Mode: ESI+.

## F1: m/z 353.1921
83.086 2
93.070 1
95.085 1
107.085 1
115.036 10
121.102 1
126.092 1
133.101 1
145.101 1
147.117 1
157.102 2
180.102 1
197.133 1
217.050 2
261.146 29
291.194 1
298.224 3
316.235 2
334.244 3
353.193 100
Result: Best ion formula, uncertain: C17H30NaO6+. Observed at 292 s.
Peak formulas, by exact mass: m/z 353.193 precursor; m/z 261.146 C14H22NaO3+ loss of C3H8O3; m/z 197.133 C15H17+; m/z 157.102 C12H13+; m/z 147.117 C11H15+; m/z 145.101 C11H13+; m/z 133.101 C10H13+; m/z 121.102 C9H13+; m/z 115.036 C3H8NaO3+; m/z 107.085 C8H11+; m/z 95.085 C7H11+; m/z 93.070 C7H9+; m/z 83.086 C6H11+

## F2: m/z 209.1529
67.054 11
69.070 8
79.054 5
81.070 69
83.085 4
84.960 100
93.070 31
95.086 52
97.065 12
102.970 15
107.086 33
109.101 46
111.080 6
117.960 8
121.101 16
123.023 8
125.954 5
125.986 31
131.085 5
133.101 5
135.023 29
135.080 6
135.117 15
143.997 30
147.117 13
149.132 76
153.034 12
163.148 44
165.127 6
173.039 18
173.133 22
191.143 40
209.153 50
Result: Ion formula C13H21O2+; adduct and structure open. Observed at 320 s.
Peak formulas, by exact mass: m/z 209.153 precursor; m/z 191.143 C13H19O+ loss of H2O; m/z 173.133 C13H17+ loss of 2 H2O; m/z 165.127 C11H17O+ loss of C2H4O; m/z 163.148 C12H19+ loss of CH2O2; m/z 149.132 C11H17+ loss of C2H4O2; m/z 147.117 C11H15+ loss of C2H6O2; m/z 135.117 C10H15+ loss of C3H6O2; m/z 135.080 C9H11O+ loss of C4H10O; m/z 133.101 C10H13+ loss of C3H8O2; m/z 131.085 C10H11+ loss of C3H10O2; m/z 121.101 C9H13+ loss of C4H8O2; m/z 111.080 C7H11O+ loss of C6H10O; m/z 109.101 C8H13+; m/z 107.086 C8H11+; m/z 97.065 C6H9O+; m/z 95.086 C7H11+; m/z 93.070 C7H9+; m/z 83.085 C6H11+; m/z 81.070 C6H9+; m/z 79.054 C6H7+; m/z 69.070 C5H9+; m/z 67.054 C5H7+

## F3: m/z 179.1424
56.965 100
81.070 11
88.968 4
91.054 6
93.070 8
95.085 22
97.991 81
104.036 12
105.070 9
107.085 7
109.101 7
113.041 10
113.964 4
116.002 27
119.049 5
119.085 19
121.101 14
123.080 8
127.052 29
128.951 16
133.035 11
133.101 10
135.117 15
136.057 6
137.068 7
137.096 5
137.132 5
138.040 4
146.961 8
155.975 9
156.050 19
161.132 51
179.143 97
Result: Ion formula C12H19O+; adduct and structure open. Much of the strong signal is not assigned to this ion. Observed at 322 s.

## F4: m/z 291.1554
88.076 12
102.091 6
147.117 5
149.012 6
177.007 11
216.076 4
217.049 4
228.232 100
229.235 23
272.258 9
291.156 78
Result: Ion formula C15H24NaO4+; adduct and structure open. Another ion of the same compound would help confirm this. Observed at 283 s.

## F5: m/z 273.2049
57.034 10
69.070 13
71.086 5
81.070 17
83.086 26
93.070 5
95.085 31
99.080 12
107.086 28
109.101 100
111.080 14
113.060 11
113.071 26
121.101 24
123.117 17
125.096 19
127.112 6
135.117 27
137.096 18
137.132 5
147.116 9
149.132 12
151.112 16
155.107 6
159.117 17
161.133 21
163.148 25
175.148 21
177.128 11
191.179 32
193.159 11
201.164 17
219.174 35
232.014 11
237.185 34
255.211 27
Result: C15H29O4+; most likely C15H28O4 as [M+H]+. No structure assigned. Observed at 304 s.
Peak formulas, by exact mass: m/z 237.185 C15H25O2+ loss of 2 H2O; m/z 219.174 C15H23O+ loss of 3 H2O; m/z 201.164 C15H21+ loss of H8O4; m/z 193.159 C13H21O+ loss of C2H8O3; m/z 191.179 C14H23+ loss of CH6O4; m/z 177.128 C12H17O+ loss of C3H12O3; m/z 175.148 C13H19+ loss of C2H10O4; m/z 163.148 C12H19+; m/z 161.133 C12H17+; m/z 159.117 C12H15+; m/z 155.107 C9H15O2+; m/z 149.132 C11H17+; m/z 147.116 C11H15+; m/z 137.132 C10H17+; m/z 137.096 C9H13O+; m/z 135.117 C10H15+; m/z 127.112 C8H15O+; m/z 125.096 C8H13O+; m/z 123.117 C9H15+; m/z 121.101 C9H13+; m/z 113.060 C6H9O2+; m/z 111.080 C7H11O+; m/z 109.101 C8H13+; m/z 107.086 C8H11+; m/z 99.080 C6H11O+; m/z 95.085 C7H11+; m/z 93.070 C7H9+; m/z 83.086 C6H11+; m/z 81.070 C6H9+; m/z 71.086 C5H11+; m/z 69.070 C5H9+; m/z 57.034 C3H5O+

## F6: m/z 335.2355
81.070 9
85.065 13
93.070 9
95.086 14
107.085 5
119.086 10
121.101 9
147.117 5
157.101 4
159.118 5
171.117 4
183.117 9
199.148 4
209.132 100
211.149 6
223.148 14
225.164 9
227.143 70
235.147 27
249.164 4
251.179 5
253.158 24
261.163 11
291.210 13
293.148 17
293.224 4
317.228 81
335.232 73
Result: Fragments with one fitting formula: 147.117 C11H15+, 121.101 C9H13+, 119.086 C9H11+, 95.086 C7H11+, 93.070 C7H9+, 85.065 C5H9O+, 81.070 C6H9+. Formula: undetermined. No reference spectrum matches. Observed at 315 s.

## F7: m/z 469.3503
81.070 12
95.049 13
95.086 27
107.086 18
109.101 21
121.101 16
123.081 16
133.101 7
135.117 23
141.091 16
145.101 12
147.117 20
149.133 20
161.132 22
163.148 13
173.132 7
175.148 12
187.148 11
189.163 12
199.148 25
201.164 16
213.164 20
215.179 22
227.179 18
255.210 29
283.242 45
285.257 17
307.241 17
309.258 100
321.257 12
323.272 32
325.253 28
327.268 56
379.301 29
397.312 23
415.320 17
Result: Best ion formula, uncertain: C27H49O6+. This scan alone may not settle the call. Observed at 311 s.
Peak formulas, by exact mass: m/z 415.320 C27H43O3+ loss of 3 H2O; m/z 379.301 C27H39O+ loss of H10O5; m/z 323.272 C24H35+; m/z 321.257 C24H33+; m/z 255.210 C19H27+; m/z 227.179 C17H23+; m/z 215.179 C16H23+; m/z 213.164 C16H21+; m/z 201.164 C15H21+; m/z 199.148 C15H19+; m/z 189.163 C14H21+; m/z 187.148 C14H19+; m/z 175.148 C13H19+; m/z 173.132 C13H17+; m/z 163.148 C12H19+; m/z 161.132 C12H17+; m/z 149.133 C11H17+; m/z 147.117 C11H15+; m/z 145.101 C11H13+; m/z 141.091 C8H13O2+; m/z 135.117 C10H15+; m/z 133.101 C10H13+; m/z 123.081 C8H11O+; m/z 121.101 C9H13+; m/z 109.101 C8H13+; m/z 107.086 C8H11+; m/z 95.086 C7H11+; m/z 95.049 C6H7O+; m/z 81.070 C6H9+

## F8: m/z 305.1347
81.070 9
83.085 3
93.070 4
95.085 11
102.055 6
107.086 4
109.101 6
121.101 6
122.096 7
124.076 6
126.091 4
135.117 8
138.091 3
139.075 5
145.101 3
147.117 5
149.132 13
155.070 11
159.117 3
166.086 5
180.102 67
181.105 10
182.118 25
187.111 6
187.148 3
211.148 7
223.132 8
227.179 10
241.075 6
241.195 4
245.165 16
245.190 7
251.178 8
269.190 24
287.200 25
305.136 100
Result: Ion formula C15H22NaO5+; adduct and structure open. Another ion of the same compound would help confirm this. Observed at 279 s.

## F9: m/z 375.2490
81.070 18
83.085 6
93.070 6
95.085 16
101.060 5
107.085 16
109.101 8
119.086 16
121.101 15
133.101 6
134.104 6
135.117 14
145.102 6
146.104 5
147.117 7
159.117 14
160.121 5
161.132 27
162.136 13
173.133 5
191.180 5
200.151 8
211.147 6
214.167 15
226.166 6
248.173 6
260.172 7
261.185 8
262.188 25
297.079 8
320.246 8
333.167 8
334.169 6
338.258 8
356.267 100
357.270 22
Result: Fragments with one fitting formula: 173.133 C13H17+, 161.132 C12H17+, 159.117 C12H15+, 147.117 C11H15+, 135.117 C10H15+, 133.101 C10H13+, 121.101 C9H13+, 119.086 C9H11+, 109.101 C8H13+, 107.085 C8H11+, 101.060 C5H9O2+, 95.085 C7H11+, 93.070 C7H9+, 83.085 C6H11+, 81.070 C6H9+. Formula: undetermined. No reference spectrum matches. Observed at 308 s.

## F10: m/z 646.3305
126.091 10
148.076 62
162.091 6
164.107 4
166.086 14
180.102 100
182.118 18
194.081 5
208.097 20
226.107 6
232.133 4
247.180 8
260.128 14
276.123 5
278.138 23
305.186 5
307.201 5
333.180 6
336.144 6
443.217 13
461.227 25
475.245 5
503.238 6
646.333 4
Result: Fragments with one fitting formula: 166.086 C9H12NO2+, 126.091 C7H12NO+. Candidate ion formulas, none certain: C33H48N3O10+ (100% of fragment height). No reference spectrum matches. Observed at 284 s.

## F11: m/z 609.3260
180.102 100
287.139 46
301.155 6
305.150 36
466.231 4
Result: C33H45N4O7+; most likely C33H44N4O7 as [M+H]+. No structure assigned. Likely class: Tetrapyrroles and derivatives. Observed at 301 s.
Peak formulas, by exact mass: m/z 305.150 C16H21N2O4+; m/z 301.155 C17H21N2O3+; m/z 287.139 C16H19N2O3+; m/z 180.102 C10H14NO2+
Candidates for C33H44N4O7 [M+H]+, with the chance of each: 13% CCC1=C(C)C(Cc2[nH]c(Cc3[nH]c(CC4NC(=O)C(C)=C4CCO)c(C)c3CCC(=O)O)c(CCC(=O)O)c2C)NC1=O; 87% other

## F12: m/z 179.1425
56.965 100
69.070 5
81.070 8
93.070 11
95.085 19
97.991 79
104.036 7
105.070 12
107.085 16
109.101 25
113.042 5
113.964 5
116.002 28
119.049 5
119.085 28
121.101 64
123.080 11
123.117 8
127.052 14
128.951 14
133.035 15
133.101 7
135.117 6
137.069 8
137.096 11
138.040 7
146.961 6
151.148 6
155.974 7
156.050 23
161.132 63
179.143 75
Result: Ion formula C12H19O+; adduct and structure open. Observed at 296 s.

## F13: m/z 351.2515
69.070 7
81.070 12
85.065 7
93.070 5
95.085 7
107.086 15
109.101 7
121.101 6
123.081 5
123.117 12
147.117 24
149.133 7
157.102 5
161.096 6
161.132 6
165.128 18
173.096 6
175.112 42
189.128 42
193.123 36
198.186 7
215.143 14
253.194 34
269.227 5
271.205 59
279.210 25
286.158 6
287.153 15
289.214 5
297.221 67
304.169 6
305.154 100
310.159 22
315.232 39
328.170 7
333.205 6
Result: Ion formula C21H35O4+; adduct and structure open. Likely class: Steroids and steroid derivatives. Observed at 319 s.
Peak formulas, by exact mass: m/z 315.232 C21H31O2+ loss of 2 H2O; m/z 297.221 C21H29O+ loss of 3 H2O; m/z 279.210 C21H27+ loss of H8O4; m/z 271.205 C19H27O+ loss of C2H8O3; m/z 253.194 C19H25+ loss of C2H10O4; m/z 193.123 C12H17O2+; m/z 189.128 C13H17O+; m/z 175.112 C12H15O+; m/z 173.096 C12H13O+; m/z 165.128 C11H17O+; m/z 161.132 C12H17+; m/z 161.096 C11H13O+; m/z 157.102 C12H13+; m/z 149.133 C11H17+; m/z 147.117 C11H15+; m/z 123.117 C9H15+; m/z 123.081 C8H11O+; m/z 121.101 C9H13+; m/z 109.101 C8H13+; m/z 107.086 C8H11+; m/z 95.085 C7H11+; m/z 93.070 C7H9+; m/z 85.065 C5H9O+; m/z 81.070 C6H9+; m/z 69.070 C5H9+

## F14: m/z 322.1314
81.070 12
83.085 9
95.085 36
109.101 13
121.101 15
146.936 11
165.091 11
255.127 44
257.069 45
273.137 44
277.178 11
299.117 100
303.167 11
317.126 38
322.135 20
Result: Fragments with one fitting formula: 121.101 C9H13+, 109.101 C8H13+, 95.085 C7H11+, 83.085 C6H11+, 81.070 C6H9+. Formula: undetermined. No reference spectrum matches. Observed at 312 s.

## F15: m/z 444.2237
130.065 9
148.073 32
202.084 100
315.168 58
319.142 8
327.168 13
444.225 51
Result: Best ion formula, uncertain: C25H31N3NaO3+. Likely class: Indoles and derivatives. Observed at 322 s.
Peak formulas, by exact mass: m/z 444.225 precursor; m/z 327.168 C17H24N2NaO3+; m/z 319.142 C18H20N2NaO2+; m/z 315.168 C16H24N2NaO3+; m/z 202.084 C10H13NNaO2+; m/z 148.073 C7H11NNaO+; m/z 130.065 C9H8N+

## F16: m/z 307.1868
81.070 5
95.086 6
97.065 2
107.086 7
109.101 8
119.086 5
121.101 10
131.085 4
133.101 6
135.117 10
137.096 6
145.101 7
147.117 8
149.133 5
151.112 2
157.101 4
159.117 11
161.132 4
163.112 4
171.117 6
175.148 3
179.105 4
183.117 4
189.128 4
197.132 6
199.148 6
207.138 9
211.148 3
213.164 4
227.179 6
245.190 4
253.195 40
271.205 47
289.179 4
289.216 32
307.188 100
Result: Best ion formula, uncertain: C16H28NaO4+. This spectrum alone may not be enough to confirm it. Observed at 303 s.

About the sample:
Sample origin: Felis chaus
Acquired on: Q Exactive
Study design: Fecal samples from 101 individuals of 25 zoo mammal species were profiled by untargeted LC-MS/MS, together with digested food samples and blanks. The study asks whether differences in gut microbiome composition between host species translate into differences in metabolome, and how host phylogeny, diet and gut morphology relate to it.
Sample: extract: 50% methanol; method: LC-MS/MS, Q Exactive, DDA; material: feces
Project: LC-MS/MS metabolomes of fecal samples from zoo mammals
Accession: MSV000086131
